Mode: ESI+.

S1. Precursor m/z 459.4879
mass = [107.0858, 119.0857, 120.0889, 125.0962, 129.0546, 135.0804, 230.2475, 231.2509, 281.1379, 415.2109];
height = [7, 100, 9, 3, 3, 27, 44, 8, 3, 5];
Best ion formula, uncertain: C28H63N2O2+. Eluted at 4.9 min.

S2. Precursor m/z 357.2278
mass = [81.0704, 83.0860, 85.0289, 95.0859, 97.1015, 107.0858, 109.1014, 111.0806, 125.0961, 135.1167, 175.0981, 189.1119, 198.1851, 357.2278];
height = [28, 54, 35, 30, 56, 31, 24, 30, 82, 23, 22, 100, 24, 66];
Small ions: 135.1167 C10H15+, 111.0806 C7H11O+, 109.1014 C8H13+, 107.0858 C8H11+, 97.1015 C7H13+, 95.0859 C7H11+, 85.0289 C4H5O2+, 83.0860 C6H11+, 81.0704 C6H9+. No formula scored well. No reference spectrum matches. Eluted at 4.9 min.

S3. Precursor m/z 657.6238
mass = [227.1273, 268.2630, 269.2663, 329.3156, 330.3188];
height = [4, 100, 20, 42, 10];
Best ion formula, uncertain: C38H81N4O4+. Estimated probability 0.82. Eluted at 4.9 min.
Peak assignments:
- 268.2630 C17H34NO+
- 329.3156 C19H41N2O2+
Structure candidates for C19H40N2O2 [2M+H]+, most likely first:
- 0.30 N,N-dimethyl-3-(tetradecanoylamino)propan-1-amine oxide, CCCCCCCCCCCCCC(=O)NCCC[N+](C)(C)[O-]
- 0.70 not listed

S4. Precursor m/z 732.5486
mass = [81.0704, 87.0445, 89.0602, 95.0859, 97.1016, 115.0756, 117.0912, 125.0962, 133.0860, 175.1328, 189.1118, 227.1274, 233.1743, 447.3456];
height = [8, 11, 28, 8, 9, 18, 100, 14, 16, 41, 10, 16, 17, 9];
[M+NH4]+ of C36H74O13; best candidate, uncertain: PPG (12), CC(O)COC(C)COC(C)COC(C)COC(C)COC(C)COC(C)COC(C)COC(C)COC(C)COC(C)COC(C)CO. Estimated probability 0.69. Eluted at 5.0 min.
Peak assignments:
- 81.0704 C6H9+
- 87.0445 C4H7O2+
- 89.0602 C4H9O2+
- 95.0859 C7H11+
- 97.1016 C7H13+
- 115.0756 C6H11O2+
- 117.0912 C6H13O2+
- 133.0860 C6H13O3+
- 175.1328 C9H19O3+
- 189.1118 C9H17O4+
- 227.1274 C12H19O4+
- 233.1743 C12H25O4+
Structure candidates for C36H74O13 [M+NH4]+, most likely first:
- 0.69 PPG (12), CC(O)COC(C)COC(C)COC(C)COC(C)COC(C)COC(C)COC(C)COC(C)COC(C)COC(C)COC(C)CO
- 0.05 OCCCOCCCOCCCOCCCOCCCOCCCOCCCOCCCOCCCOCCCOCCCOCCCO
- 0.26 not listed

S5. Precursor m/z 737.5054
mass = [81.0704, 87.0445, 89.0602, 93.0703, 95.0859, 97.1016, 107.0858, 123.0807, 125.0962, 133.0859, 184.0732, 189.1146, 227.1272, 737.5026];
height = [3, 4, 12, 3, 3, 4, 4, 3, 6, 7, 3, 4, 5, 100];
Best ion formula, uncertain: C36H74NaO13+. Another ion of the same compound would help confirm this. Estimated probability 0.56. Eluted at 5.0 min.
Peak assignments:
- 81.0704 C6H9+
- 87.0445 C4H7O2+
- 89.0602 C4H9O2+
- 93.0703 C7H9+
- 95.0859 C7H11+
- 97.1016 C7H13+
- 107.0858 C8H11+
- 133.0859 C6H13O3+
- 184.0732 C9H12O4+•
- 227.1272 C12H19O4+
- 737.5026 C36H74NaO13+ (precursor)

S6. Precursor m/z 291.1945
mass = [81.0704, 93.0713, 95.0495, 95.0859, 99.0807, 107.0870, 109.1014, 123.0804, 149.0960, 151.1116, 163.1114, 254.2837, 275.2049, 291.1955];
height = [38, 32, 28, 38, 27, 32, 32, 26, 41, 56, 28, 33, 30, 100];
Ion formula C18H27O3+; adduct and structure open. A better scan would help confirm this. Estimated probability 0.98. Eluted at 5.0 min.
Peak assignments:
- 81.0704 C6H9+
- 95.0495 C6H7O+
- 95.0859 C7H11+
- 99.0807 C6H11O+
- 109.1014 C8H13+
- 149.0960 C10H13O+
- 151.1116 C10H15O+
- 163.1114 C11H15O+
- 291.1955 C18H27O3+ (precursor)

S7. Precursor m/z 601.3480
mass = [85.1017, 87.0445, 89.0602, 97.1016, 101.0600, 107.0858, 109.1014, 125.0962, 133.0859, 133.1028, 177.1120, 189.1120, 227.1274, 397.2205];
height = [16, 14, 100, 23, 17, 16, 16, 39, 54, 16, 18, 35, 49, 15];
Small ions: 133.0859 C6H13O3+, 109.1014 C8H13+, 107.0858 C8H11+, 101.0600 C5H9O2+, 97.1016 C7H13+, 89.0602 C4H9O2+, 87.0445 C4H7O2+, 85.1017 C6H13+. Ranked ion formulas (unconfirmed): C33H49N2O8+ 0.24. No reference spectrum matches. Eluted at 5.0 min.

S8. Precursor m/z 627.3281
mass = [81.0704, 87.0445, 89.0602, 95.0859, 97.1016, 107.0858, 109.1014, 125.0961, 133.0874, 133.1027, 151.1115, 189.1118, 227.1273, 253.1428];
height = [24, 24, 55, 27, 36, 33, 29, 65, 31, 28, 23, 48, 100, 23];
Small ions: 109.1014 C8H13+, 107.0858 C8H11+, 97.1016 C7H13+, 95.0859 C7H11+, 89.0602 C4H9O2+, 87.0445 C4H7O2+, 81.0704 C6H9+. No formula scored well. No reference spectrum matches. Eluted at 5.0 min.

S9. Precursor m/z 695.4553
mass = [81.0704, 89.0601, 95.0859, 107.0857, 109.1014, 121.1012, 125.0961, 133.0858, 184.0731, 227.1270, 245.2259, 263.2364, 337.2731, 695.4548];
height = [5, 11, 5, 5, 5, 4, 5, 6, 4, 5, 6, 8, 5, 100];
Small ions: 133.0858 C6H13O3+, 121.1012 C9H13+, 109.1014 C8H13+, 107.0857 C8H11+, 95.0859 C7H11+, 89.0601 C4H9O2+, 81.0704 C6H9+. No formula scored well. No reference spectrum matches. Eluted at 5.1 min.

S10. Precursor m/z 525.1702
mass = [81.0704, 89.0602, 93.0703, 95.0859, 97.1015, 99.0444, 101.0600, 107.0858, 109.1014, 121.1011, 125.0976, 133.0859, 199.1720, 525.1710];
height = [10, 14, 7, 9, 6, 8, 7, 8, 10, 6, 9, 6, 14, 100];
Small ions: 133.0859 C6H13O3+, 121.1011 C9H13+, 109.1014 C8H13+, 107.0858 C8H11+, 101.0600 C5H9O2+, 99.0444 C5H7O2+, 97.1015 C7H13+, 95.0859 C7H11+, 93.0703 C7H9+, 89.0602 C4H9O2+, 81.0704 C6H9+. No formula scored well. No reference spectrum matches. Eluted at 5.1 min.

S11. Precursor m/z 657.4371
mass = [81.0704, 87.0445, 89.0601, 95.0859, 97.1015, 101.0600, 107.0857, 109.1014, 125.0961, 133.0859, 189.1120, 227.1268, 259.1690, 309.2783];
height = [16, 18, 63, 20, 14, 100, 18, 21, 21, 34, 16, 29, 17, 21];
Small ions: 133.0859 C6H13O3+, 109.1014 C8H13+, 107.0857 C8H11+, 101.0600 C5H9O2+, 97.1015 C7H13+, 95.0859 C7H11+, 89.0601 C4H9O2+, 87.0445 C4H7O2+, 81.0704 C6H9+. Ranked ion formulas (unconfirmed): C39H61O8+ 0.43. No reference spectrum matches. Eluted at 5.1 min.

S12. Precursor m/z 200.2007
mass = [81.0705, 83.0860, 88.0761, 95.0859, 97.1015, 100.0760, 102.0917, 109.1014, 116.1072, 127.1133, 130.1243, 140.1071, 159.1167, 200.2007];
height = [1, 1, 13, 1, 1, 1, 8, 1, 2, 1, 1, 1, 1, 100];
Likely Dodecanamide, CCCCCCCCCCCC(N)=O or a close isomer (C12H25NO, [M+H]+). Estimated probability 0.74. Eluted at 5.1 min.
Peak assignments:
- 81.0705 C6H9+
- 83.0860 C6H11+
- 88.0761 C4H10NO+
- 95.0859 C7H11+
- 97.1015 C7H13+
- 100.0760 C5H10NO+
- 102.0917 C5H12NO+ loss of C7H14
- 109.1014 C8H13+ loss of C4H13NO
- 116.1072 C6H14NO+ loss of C6H12
- 200.2007 C12H26NO+ (precursor)
Structure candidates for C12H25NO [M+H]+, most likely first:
- 0.74 Dodecanamide, CCCCCCCCCCCC(N)=O
- 0.26 not listed

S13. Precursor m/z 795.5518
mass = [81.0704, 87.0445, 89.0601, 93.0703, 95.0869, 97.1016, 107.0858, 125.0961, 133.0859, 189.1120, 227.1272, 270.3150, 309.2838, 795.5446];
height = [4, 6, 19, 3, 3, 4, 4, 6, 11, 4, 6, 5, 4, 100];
Small ions: 133.0859 C6H13O3+, 107.0858 C8H11+, 97.1016 C7H13+, 93.0703 C7H9+, 89.0601 C4H9O2+, 87.0445 C4H7O2+, 81.0704 C6H9+. No formula scored well. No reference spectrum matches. Eluted at 5.1 min.

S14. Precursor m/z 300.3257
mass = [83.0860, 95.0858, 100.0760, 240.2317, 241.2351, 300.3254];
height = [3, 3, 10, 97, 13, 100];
Best ion formula, uncertain: C19H42NO+. A better scan would help confirm this. Eluted at 5.2 min.

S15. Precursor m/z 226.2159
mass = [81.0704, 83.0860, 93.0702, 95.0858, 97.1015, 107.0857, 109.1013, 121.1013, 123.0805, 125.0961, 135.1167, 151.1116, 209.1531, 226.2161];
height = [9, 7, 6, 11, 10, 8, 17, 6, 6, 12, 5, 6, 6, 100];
Ion formula C14H28NO+; adduct and structure open. A better scan would help confirm this. Estimated probability 0.93. Eluted at 5.2 min.
Peak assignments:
- 81.0704 C6H9+
- 83.0860 C6H11+
- 93.0702 C7H9+
- 95.0858 C7H11+
- 97.1015 C7H13+
- 107.0857 C8H11+
- 109.1013 C8H13+
- 121.1013 C9H13+
- 226.2161 C14H28NO+ (precursor)

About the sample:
Listed for the study as a whole: Homo sapiens, environmental samples
Instrument: Orbitrap (Q-Exactive)
Preparation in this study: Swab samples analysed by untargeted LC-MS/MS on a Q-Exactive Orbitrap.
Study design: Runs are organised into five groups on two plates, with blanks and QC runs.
Material: swab
Accession: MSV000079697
